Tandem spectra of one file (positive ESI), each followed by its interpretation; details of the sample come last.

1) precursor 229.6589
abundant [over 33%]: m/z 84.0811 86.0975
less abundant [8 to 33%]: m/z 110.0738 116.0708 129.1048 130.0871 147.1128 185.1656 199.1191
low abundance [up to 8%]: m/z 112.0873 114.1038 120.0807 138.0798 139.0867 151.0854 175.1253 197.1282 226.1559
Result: No confident match or formula. Observed at 42 s.

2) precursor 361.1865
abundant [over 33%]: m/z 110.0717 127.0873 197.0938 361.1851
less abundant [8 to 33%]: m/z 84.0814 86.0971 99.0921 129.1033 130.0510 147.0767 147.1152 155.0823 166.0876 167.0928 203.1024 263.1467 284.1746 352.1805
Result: Small ions: 127.0873 C6H11N2O+, 86.0971 C5H12N+, 84.0814 C5H10N+. Observed at 42 s.

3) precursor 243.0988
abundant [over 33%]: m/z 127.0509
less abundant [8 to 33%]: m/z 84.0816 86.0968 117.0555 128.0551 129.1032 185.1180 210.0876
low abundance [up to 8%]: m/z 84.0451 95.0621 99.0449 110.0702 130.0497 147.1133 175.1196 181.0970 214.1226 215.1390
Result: Likely Thymidine, Cc1cn(C2CC(O)C(CO)O2)c(=O)[nH]c1=O or a close isomer (C10H14N2O5, [M+H]+). Observed at 44 s.
Chance of each structure for C10H14N2O5 [M+H]+: Thymidine, Cc1cn(C2CC(O)C(CO)O2)c(=O)[nH]c1=O (36%); not listed (64%)

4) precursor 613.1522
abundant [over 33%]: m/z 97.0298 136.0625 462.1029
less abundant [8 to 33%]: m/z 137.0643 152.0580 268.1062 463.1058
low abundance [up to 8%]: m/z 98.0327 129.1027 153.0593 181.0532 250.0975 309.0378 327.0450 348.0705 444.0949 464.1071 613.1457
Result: C20H26N10O11P+; most likely C20H25N10O11P as [M+H]+. No structure assigned. Class: Purine nucleotides. Observed at 52 s.
Chance of each structure for C20H25N10O11P [M+H]+: Nc1nc2c(ncn2C2OC(CO)C(O)C2OP(=O)(O)OCC2OC(n3cnc4c(N)ncnc43)C(O)C2O)c(=O)[nH]1 (24%); Nc1nc2c(ncn2C2OC(COP(=O)(O)OC3C(CO)OC(n4cnc5c(N)ncnc54)C3O)C(O)C2O)c(=O)[nH]1 (17%); Nc1nc2c(ncn2C2OC(CO)C(OP(=O)(O)OCC3OC(n4cnc5c(N)ncnc54)C(O)C3O)C2O)c(=O)[nH]1 (7%); Nc1nc2c(ncn2C2OC(COP(=O)(O)OCC3OC(n4cnc5c(N)ncnc54)C(O)C3O)C(O)C2O)c(=O)[nH]1 (3%); not listed (49%)

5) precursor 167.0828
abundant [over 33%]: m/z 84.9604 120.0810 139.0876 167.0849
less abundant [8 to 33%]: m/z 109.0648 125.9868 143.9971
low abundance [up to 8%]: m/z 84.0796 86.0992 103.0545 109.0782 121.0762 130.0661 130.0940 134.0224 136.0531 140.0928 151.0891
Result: Neutral losses: CO to 139.0876. Small ions: 139.0876 C7H11N2O+, 120.0810 C8H10N+, 103.0545 C8H7+. Observed at 60 s.

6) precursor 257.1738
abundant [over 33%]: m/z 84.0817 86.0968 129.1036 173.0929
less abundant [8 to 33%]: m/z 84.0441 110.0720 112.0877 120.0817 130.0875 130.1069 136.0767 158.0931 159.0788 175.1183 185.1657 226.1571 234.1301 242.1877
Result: Small ions: 120.0817 C8H10N+, 86.0968 C5H12N+, 84.0817 C5H10N+. Observed at 64 s.

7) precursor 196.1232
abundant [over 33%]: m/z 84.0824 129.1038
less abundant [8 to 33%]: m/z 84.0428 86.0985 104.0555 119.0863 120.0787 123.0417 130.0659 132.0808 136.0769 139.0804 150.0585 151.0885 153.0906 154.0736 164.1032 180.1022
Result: Small ions: 136.0769 C8H10NO+, 119.0863 C9H11+. Observed at 64 s.

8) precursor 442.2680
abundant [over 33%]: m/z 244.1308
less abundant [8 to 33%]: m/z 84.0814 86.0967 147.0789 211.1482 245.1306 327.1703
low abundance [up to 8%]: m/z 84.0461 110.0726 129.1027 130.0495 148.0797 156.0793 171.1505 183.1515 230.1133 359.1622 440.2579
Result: Best ion formula, uncertain: C20H36N5O6+. This spectrum alone may not be enough to confirm it. Observed at 65 s.

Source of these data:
Organism or sample type: Eggerthella lenta
Acquired on: maXis
Preparation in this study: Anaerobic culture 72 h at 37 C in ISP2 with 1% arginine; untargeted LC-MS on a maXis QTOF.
This injection: time: 72 h; strain: A2; method: maXis; setting: anaerobic, 37 C; medium: ISP2 with 1% arginine
Title: UCSF E lenta cultures of 30 isolates
